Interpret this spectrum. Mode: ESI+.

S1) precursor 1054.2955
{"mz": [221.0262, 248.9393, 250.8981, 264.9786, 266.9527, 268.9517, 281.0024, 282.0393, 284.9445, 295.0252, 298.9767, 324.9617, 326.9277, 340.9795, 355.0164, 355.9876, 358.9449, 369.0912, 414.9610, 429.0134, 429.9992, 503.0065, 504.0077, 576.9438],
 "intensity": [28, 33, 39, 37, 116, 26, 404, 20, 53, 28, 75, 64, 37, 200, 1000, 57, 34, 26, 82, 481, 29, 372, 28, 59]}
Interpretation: Reads as siloxane background ion. A better scan would help confirm this. (p = 0.93). Retention time: 24.9 min.

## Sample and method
Organism or sample type: Homo sapiens
MS platform: LTQ Velos ETD
Preparation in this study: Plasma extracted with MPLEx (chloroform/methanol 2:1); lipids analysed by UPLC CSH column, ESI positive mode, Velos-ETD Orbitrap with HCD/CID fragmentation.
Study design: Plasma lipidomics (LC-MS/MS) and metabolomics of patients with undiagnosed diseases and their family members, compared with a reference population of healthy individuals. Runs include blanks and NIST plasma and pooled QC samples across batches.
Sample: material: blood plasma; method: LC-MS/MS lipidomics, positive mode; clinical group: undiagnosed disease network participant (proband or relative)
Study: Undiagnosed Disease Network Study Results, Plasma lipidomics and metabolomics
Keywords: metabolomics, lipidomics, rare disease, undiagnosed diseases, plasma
